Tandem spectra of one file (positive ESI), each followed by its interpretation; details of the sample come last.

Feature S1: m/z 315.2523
[55.054, 268] C4H7+|[67.054, 600] C5H7+|[69.070, 407] C5H9+|[79.054, 262] C6H7+|[81.070, 999] C6H9+|[93.070, 328] C7H9+|[95.085, 862] C7H11+|[97.101, 228] C7H13+|
[105.034, 297] C7H5O+|[109.101, 387] C8H13+|[121.101, 467] C9H13+ (loss of C9H22O4)|[123.116, 209] C9H15+ (loss of C9H20O4)|[139.112, 373] C9H15O+ (loss of C9H20O3)|[149.059, 683]|[203.127, 486] C10H19O4+ (loss of C8H16)|[259.190, 278] C14H27O4+ (loss of C4H8)|
[279.231, 718] C18H31O2+ (loss of 2 H2O)|[297.242, 207] C18H33O3+ (loss of H2O)
Annotation: Tentatively the lipid FA 18:1;O2 (C18H34O4, [M+H]+). Estimated probability 0.55. tR 403 s.

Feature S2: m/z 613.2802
[81.070, 145] C6H9+|[105.070, 118] C8H9+|[107.085, 133] C8H11+|[126.022, 701] C2H8NO3S+|[133.101, 114] C10H13+|[157.101, 123] C12H13+|[159.117, 118] C12H15+|[199.148, 114] C15H19+|
[208.063, 205] C7H14NO4S+|[209.132, 277]|[213.164, 148] C16H21+|[227.143, 223] C16H19O+|[319.240, 182] C16H35N2O2S+|[337.251, 338]|[462.266, 999]|[480.277, 619]|
[498.289, 557] C23H48NO6S2+ (loss of C3HNO4)|[516.298, 157] C26H46NO7S+ (loss of H3NO3S)
Annotation: [M+NH4]+ of C26H45NO10S2; a weak lead is 3-Sulfocholyltaurine, CC(CCC(=O)NCCS(=O)(=O)O)C1CCC2C3C(O)CC4CC(OS(=O)(=O)O)CCC4(C)C3CC(O)C12C or something close to it. Estimated probability 0.52. tR 405 s.
Candidates for C26H45NO10S2 [M+NH4]+, with the chance of each: 3-Sulfocholyltaurine, CC(CCC(=O)NCCS(=O)(=O)O)C1CCC2C3C(O)CC4CC(OS(=O)(=O)O)CCC4(C)C3CC(O)C12C (0.26); CC(CCC(=O)NCCS(=O)(=O)O)C1CCC2C3C(OS(=O)(=O)O)CC4CC(O)CCC4(C)C3CC(O)C12C (0.16); other (0.58)

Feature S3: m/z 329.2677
[55.054, 314] C4H7+|[67.054, 553] C5H7+|[69.070, 306] C5H9+|[81.070, 813] C6H9+|[93.070, 302] C7H9+|[95.085, 653] C7H11+|[98.984, 507]|[105.070, 153] C8H9+|
[107.085, 144] C8H11+|[109.101, 202] C8H13+|[121.101, 228] C9H13+|[137.059, 491] C8H9O2+ (loss of C11H28O2)|[148.052, 999]|[161.133, 142] C12H17+ (loss of C7H20O4)|[226.893, 241]|[279.231, 323] C18H31O2+ (loss of CH6O2)|
[297.076, 267]|[314.077, 311]
Annotation: Ion formula C19H37O4+; adduct and structure open. Likely class: Fatty Acyls. Estimated probability 0.99. tR 404 s.

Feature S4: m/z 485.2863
[55.054, 32]|[57.034, 67] C3H5O+|[57.070, 332] C4H9+|[67.054, 54] C5H7+|[69.070, 62] C5H9+|[71.085, 183] C5H11+|[81.070, 92] C6H9+|[85.101, 81] C6H13+|
[95.085, 110] C7H11+|[98.984, 212] H4O4P+|[105.070, 32]|[109.101, 41] C8H13+|[155.010, 121] C3H8O5P+|[313.273, 999] C19H37O3+ (loss of C3H9O6P)|[449.265, 56] C22H42O7P+ (loss of 2 H2O)
Annotation: Tentatively the lipid LPG 16:0 (C22H45O9P, [M+H]+). Estimated probability 0.67. tR 402 s.

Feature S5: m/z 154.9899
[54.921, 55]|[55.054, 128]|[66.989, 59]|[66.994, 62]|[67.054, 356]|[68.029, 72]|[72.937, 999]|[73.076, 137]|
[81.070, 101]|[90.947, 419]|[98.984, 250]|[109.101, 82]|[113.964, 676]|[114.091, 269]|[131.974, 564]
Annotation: Probably not a sample metabolite as such: iron adduct ion, FeC4H7N2O+. Estimated probability 0.95. tR 405 s.

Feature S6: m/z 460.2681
[69.033, 58] C4H5O+|[107.085, 147] C8H11+|[119.085, 999] C9H11+|[135.080, 211] C9H11O+|[281.138, 37]|[415.211, 77] C24H31O6+ (loss of C2H7N)
Annotation: Tentative composition C26H38NO6+. A better scan would help confirm this. Estimated probability 0.70. tR 405 s.

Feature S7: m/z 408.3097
[81.070, 97] C6H9+|[93.070, 73] C7H9+|[95.085, 83] C7H11+|[105.070, 80] C8H9+|[107.085, 107] C8H11+|[119.085, 93] C9H11+|[121.101, 74] C9H13+|[131.085, 52] C10H11+|
[133.101, 85] C10H13+|[145.101, 71] C11H13+|[147.117, 73] C11H15+|[159.117, 88] C12H15+|[213.164, 80] C16H21+ (loss of C8H21NO4)|[319.240, 74] C24H31+ (loss of H11NO4)|[337.252, 341] C24H33O+ (loss of H9NO3)|[355.262, 999] C24H35O2+ (loss of 2 H2O + NH3)|
[373.273, 550] C24H37O3+ (loss of H2O + NH3)|[408.310, 175] C24H42NO4+ (precursor)
Annotation: [M+NH4]+ of C24H38O4; a weak lead is 7alpha-hydroxy-3-oxo-5beta-cholan-24-oate, CC(CCC(=O)O)C1CCC2C3C(O)CC4CC(=O)CCC4(C)C3CCC12C or something close to it. Estimated probability 0.67. tR 405 s.
Candidates for C24H38O4 [M+NH4]+, with the chance of each: Apocholic acid, CC(CCC(=O)O)C1CCC2=C3CCC4CC(O)CCC4(C)C3CC(O)C21C (0.30); 7alpha-hydroxy-3-oxo-5beta-cholan-24-oate, CC(CCC(=O)O)C1CCC2C3C(O)CC4CC(=O)CCC4(C)C3CCC12C (0.12); other (0.58)

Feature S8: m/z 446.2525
[69.034, 79] C4H5O+|[85.028, 37]|[107.085, 196] C8H11+|[119.085, 999] C9H11+|[135.080, 250] C9H11O+|[415.210, 54] C24H31O6+ (loss of CH5N)
Annotation: Ion C25H36NO6+, likely [M+NH4]+ of C25H32O6; structure open. Estimated probability 0.88. tR 403 s.
Candidates for C25H32O6 [M+NH4]+, with the chance of each: Cc1ccc(C2OC(C(O)CO)C3OC(c4ccc(C)c(C)c4)OC(C)C3O2)cc1C (0.13); Cc1ccc(C2OC3COC(c4ccc(C(C)C)cc4)OC3C(C(O)CO)O2)cc1C (0.09); Cc1ccc(C2OCC3OC(c4ccc(C(C)C)cc4)OC(C(O)CO)C3O2)cc1C (0.05); other (0.73)

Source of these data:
Species: Mus musculus
Instrument: Q Exactive
Study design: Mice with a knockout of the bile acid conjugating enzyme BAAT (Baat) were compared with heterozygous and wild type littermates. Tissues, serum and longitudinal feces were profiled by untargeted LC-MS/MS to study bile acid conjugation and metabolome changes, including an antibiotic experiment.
Run details: extract: 70% methanol; material: feces
Data set: BAAT knockout mouse metabolome
Repository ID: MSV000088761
